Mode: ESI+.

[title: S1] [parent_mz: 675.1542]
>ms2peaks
153.108 <90>
195.019 <97>
210.087 <97>
311.069 <124>
311.143 <77>
329.074 <161> (C19H14NaO4+)
331.081 <97>
333.044 <87>
347.064 <94>
349.088 <90>
353.028 <215>
354.031 <84>
368.041 <77>
370.053 <77>
411.113 <84>
419.992 <158>
421.048 <121>
462.995 <77>
465.086 <107>
549.971 <94>
615.276 <94>
675.152 <999> (C29H32NaO17+ (precursor))
-> Tentatively COc1cc(-c2oc3c(OC)c(O)cc(O)c3c(=O)c2OC2OC(COC(=O)CC(C)(O)CC(=O)O)C(O)C(O)C2O)ccc1O or a related isomer (C29H32O17, [M+Na]+). A better scan would help confirm this. Observed at 3.0 min.
Candidates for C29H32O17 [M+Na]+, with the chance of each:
  COc1cc(-c2oc3c(OC)c(O)cc(O)c3c(=O)c2OC2OC(COC(=O)CC(C)(O)CC(=O)O)C(O)C(O)C2O)ccc1O 0.30
  not listed 0.70

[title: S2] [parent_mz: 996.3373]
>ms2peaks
147.048 <57>
175.040 <142> (C10H7O3+)
195.034 <61>
198.071 <63>
207.064 <999> (C11H11O4+)
207.090 <146>
208.072 <116>
209.059 <74> (C14H9O2+)
217.015 <59>
279.124 <59>
292.976 <61> (C8H5O12+)
303.048 <76> (C15H11O7+)
303.084 <91> (C16H15O6+)
352.105 <72> (C9H22NO13+)
369.117 <93> (C17H21O9+)
370.131 <61> (C13H24NO11+)
381.003 <78>
515.174 <110>
533.511 <63>
685.168 <190>
841.987 <61>
925.663 <76>
-> Tentative composition C45H58NO24+. This ion alone may not settle the call. Observed at 3.0 min.

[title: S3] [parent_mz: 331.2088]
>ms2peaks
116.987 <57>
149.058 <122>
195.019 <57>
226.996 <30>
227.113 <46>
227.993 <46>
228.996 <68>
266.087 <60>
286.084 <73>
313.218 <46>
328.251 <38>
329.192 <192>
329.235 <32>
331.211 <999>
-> Tentative composition C15H32NaO6+. This ion alone may not settle the call. Observed at 3.1 min.

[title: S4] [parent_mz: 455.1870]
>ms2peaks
93.068 <87>
109.100 <71>
133.094 <39>
149.129 <55>
209.159 <55>
254.137 <58>
309.123 <58>
343.208 <106>
347.431 <58>
349.142 <112>
367.033 <58>
369.148 <456> (C16H26NaO8+ (C4H6O2 lost))
370.160 <48>
380.375 <45>
397.245 <64>
421.250 <48>
455.185 <999> (C20H32NaO10+ (precursor))
-> C20H32NaO10+; most likely C20H32O10 as [M+Na]+. No structure assigned. A better scan would help confirm this. Observed at 3.1 min.

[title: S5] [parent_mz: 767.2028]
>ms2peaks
100.049 <170>
103.042 <201>
127.032 <166>
202.999 <91>
271.089 <155>
302.038 <155>
307.097 <148> (C19H15O4+)
317.010 <91> (C11H9O11+)
317.064 <999> (C16H13O7+)
318.070 <450>
349.027 <117>
352.018 <106>
359.276 <121>
387.117 <235>
433.138 <114>
479.890 <98>
499.155 <106> (C26H27O10+)
569.585 <102>
633.834 <140>
650.460 <91>
701.685 <102>
765.348 <95>
-> Tentative composition C34H39O20+. Observed at 3.3 min.

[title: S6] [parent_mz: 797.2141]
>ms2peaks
81.036 <98>
103.039 <126> (C4H7O3+)
163.070 <70>
203.054 <80> (C8H11O6+)
237.010 <72> (C3H9O12+)
271.086 <118>
286.044 <93>
302.019 <62>
308.103 <75>
327.931 <82>
332.054 <100>
333.061 <70> (C16H13O8+)
345.929 <88>
347.078 <999>
348.049 <85>
349.089 <170> (C17H17O8+)
355.128 <70> (C24H19O3+)
395.048 <82>
405.868 <62>
428.716 <72>
503.931 <64>
598.130 <70>
-> Tentative composition C35H41O21+. Observed at 3.3 min.

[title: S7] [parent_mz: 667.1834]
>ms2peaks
86.031 <43>
127.040 <113> (C6H7O3+)
176.050 <43>
223.106 <47>
261.059 <42> (C10H13O8+)
272.065 <92>
300.076 <80>
302.068 <50>
326.097 <54>
328.052 <68>
329.143 <42> (C12H25O10+)
346.057 <55>
361.093 <999>
362.097 <239>
383.937 <47>
385.476 <78>
450.089 <47>
495.141 <47>
548.210 <52>
601.386 <43>
610.413 <62>
667.185 <116> (C30H35O17+ (precursor))
-> Tentative composition C30H35O17+. A better scan would help confirm this. Observed at 3.6 min.
Candidates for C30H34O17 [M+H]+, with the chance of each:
  Sudachiin B, COc1cc(-c2cc(=O)c3c(O)c(OC)c(O)c(OC)c3o2)ccc1OC1OC(COC(=O)CC(C)(O)COC=O)C(O)C(O)C1O 0.08
  Sudachiin C, COc1cc(-c2cc(=O)c3c(O)c(OC)c(OC4OC(COC(=O)CC(C)(O)COC=O)C(O)C(O)C4O)c(OC)c3o2)ccc1O 0.05
  COc1cc(-c2cc(=O)c3c(O)c(OC)c(OC4OC(COC(=O)CC(C)(O)CC(=O)O)C(O)C(O)C4O)c(OC)c3o2)ccc1O 0.04
  not listed 0.83

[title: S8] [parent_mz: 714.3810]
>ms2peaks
97.068 <100>
136.076 <179> (C8H10NO+)
169.152 <113>
197.130 <219> (C15H17+)
198.085 <122> (C8H12N3O3+)
207.068 <100>
272.139 <85> (C15H18N3O2+)
286.095 <88>
294.144 <91>
294.181 <125> (C15H24N3O3+)
327.213 <97>
347.065 <103>
355.192 <110>
369.030 <113>
375.259 <119> (C17H35N4O5+)
513.043 <88>
519.265 <85>
570.225 <88> (C26H32N7O8+ (C9H20O lost))
615.313 <106> (C30H43N6O8+ (C5H9NO lost))
628.493 <88>
696.376 <113>
714.386 <999> (C35H52N7O9+ (precursor))
-> C35H52N7O9+; most likely C35H51N7O9 as [M+H]+. No structure assigned. Likely class: Carboxylic acids and derivatives. A better scan would help confirm this. Observed at 3.6 min.
Candidates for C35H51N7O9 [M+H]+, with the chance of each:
  CC(C)C1NC(=O)C2CCCN2C(=O)C(C(C)C)NC(=O)C2CCCN2C(=O)C(C(C)O)NC(=O)CNC(=O)C(Cc2ccc(O)cc2)NC1=O (in silico) 0.19
  not listed 0.81

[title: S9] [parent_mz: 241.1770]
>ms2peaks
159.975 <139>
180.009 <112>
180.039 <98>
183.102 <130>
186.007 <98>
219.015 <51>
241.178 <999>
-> Composition C12H26NaO3+; not identified further. This ion alone may not settle the call. Observed at 3.6 min.

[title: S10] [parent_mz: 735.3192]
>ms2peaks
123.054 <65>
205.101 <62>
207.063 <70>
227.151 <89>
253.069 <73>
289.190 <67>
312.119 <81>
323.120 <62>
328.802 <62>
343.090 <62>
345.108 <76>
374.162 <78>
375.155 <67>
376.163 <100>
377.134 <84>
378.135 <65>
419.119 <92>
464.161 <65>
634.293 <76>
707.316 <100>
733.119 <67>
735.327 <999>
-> Tentatively Citrusin II, CC1NC(=O)C2CCCN2C(=O)CNC(=O)CNC(=O)C(Cc2c[nH]c3ccccc23)NC(=O)C(Cc2ccccc2)NC(=O)C2CCCN2C1=O or a related isomer (C37H44N8O7, [M+Na]+). A better scan would help confirm this. Observed at 3.9 min.

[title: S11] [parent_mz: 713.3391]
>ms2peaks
159.097 <208>
172.989 <85>
175.087 <72> (C10H11N2O+)
177.045 <102>
205.093 <78>
212.143 <72> (C15H18N+)
213.141 <126>
231.026 <82>
238.062 <153>
256.143 <157> (C15H18N3O+)
327.115 <106>
353.206 <109>
356.734 <75>
382.130 <75>
476.991 <72>
510.867 <99>
513.970 <85>
594.904 <95>
616.867 <109>
643.300 <109> (C33H39N8O6+ (C4H6O lost))
674.938 <75>
713.342 <999> (C37H45N8O7+ (precursor))
-> C37H45N8O7+; most likely C37H44N8O7 as [M+H]+. No structure assigned. Likely class: Carboxylic acids and derivatives. A better scan would help confirm this. Observed at 4.0 min.
Candidates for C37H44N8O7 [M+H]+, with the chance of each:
  CC1NC(=O)CNC(=O)CNC(=O)C(Cc2ccccc2)NC(=O)C(Cc2c[nH]c3ccccc23)NC(=O)C2CCCN2C(=O)C2CCCN2C1=O (in silico) 0.19
  not listed 0.81

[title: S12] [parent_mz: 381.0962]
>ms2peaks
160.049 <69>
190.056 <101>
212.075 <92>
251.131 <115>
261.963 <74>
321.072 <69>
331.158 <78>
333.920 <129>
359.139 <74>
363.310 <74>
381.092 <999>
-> Tentative composition C19H18NaO7+. A better scan would help confirm this. Observed at 4.0 min.

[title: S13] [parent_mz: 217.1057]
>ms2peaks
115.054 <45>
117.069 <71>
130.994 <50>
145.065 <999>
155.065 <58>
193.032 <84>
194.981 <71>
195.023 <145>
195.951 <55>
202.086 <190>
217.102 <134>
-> Tentative formulas, best first: C10H17O5+ 0.27. Observed at 4.2 min.

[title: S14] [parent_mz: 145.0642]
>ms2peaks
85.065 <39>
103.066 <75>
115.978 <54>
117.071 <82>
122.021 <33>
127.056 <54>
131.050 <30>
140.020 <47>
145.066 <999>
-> Tentative composition C10H9O+. Observed at 4.2 min.

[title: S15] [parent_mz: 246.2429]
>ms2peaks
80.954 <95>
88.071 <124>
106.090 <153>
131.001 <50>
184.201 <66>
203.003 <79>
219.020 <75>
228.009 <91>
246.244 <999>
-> Tentative composition C14H32NO2+. Observed at 4.2 min.

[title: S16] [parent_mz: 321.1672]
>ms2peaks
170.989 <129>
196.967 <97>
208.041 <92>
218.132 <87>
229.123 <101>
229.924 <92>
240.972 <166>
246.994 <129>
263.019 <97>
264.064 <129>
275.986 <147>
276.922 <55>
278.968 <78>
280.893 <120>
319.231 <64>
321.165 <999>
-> Tentative composition C16H26NaO5+. This ion alone may not settle the call. Observed at 4.4 min.

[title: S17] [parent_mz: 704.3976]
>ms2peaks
86.094 <171>
249.121 <135>
269.119 <117> (C6H17N6O6+)
286.153 <128> (C16H20N3O2+)
306.142 <190>
318.183 <186>
319.196 <175> (C13H27N4O5+)
363.198 <168>
389.166 <208>
403.210 <139>
492.303 <124>
504.310 <117>
514.309 <160>
521.311 <117>
668.383 <335>
669.380 <211>
676.402 <113> (C33H54N7O8+ (CO lost))
686.385 <645> (C34H52N7O8+ (H2O lost))
686.439 <128>
687.384 <354>
701.313 <113>
704.392 <999> (C34H54N7O9+ (precursor))
-> C34H54N7O9+; most likely C34H53N7O9 as [M+H]+. No structure assigned. Likely class: Carboxylic acids and derivatives. A better scan would help confirm this. Observed at 4.5 min.

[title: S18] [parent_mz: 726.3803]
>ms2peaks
91.037 <104>
137.073 <113>
213.043 <94>
229.137 <146> (C6H18N6NaO2+)
233.154 <99> (C15H21O2+)
243.155 <174>
250.899 <132>
269.173 <155>
327.012 <104>
349.240 <127>
349.888 <108>
472.169 <99>
497.239 <141>
535.343 <104>
586.872 <113>
636.348 <127>
642.674 <127>
658.318 <99>
682.349 <141>
683.345 <189>
717.691 <155>
726.375 <999> (C34H53N7NaO9+ (precursor))
-> C34H53N7NaO9+; most likely C34H53N7O9 as [M+Na]+. No structure assigned. A better scan would help confirm this. Observed at 4.5 min.

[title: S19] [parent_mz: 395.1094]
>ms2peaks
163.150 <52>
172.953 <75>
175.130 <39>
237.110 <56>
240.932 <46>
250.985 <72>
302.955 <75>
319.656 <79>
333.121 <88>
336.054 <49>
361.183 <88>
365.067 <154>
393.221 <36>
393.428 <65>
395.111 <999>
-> Tentative composition C20H20NaO7+. A better scan would help confirm this. Observed at 4.5 min.

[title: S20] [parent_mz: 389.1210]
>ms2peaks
93.054 <8> (C3H9O3+)
177.014 <10>
196.033 <7>
241.071 <26> (C11H13O6+ (C9H8O2 lost))
244.034 <10>
252.093 <8>
264.120 <9>
282.088 <8>
304.867 <7>
315.058 <10>
327.059 <8>
341.065 <11> (C18H13O7+ (C2H8O lost))
343.998 <15>
344.045 <9>
345.046 <8>
348.000 <8>
359.073 <102> (C18H15O8+ (C2H6 lost))
360.079 <42>
374.099 <36>
374.415 <8>
375.105 <9> (C19H19O8+ (CH2 lost))
389.123 <999> (C20H21O8+ (precursor))
-> Tentative composition C20H21O8+. Likely class: Flavonoids. Observed at 4.6 min.

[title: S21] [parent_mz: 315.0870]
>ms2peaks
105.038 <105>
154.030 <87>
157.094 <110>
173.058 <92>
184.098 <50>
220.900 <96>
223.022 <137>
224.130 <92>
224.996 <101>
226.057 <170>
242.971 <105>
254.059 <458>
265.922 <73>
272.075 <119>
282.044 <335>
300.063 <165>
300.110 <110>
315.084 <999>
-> Tentative composition C17H15O6+. Observed at 4.8 min.

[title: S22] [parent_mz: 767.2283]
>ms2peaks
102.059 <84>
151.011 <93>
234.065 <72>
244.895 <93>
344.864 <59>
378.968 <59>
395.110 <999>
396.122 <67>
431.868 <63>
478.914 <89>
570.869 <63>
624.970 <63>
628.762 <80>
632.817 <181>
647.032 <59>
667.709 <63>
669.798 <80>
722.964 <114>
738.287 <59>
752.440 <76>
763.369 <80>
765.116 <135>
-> Composition C40H40NaO14+; not identified further. A better scan would help confirm this. Observed at 4.9 min.

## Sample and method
Species: Citrus sinensis
Acquired on: maXis 4G
Study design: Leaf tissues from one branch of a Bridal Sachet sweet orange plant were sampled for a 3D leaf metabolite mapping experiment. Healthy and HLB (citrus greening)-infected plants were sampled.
Material: leaf
Extract: ethanol (100%)
Dataset: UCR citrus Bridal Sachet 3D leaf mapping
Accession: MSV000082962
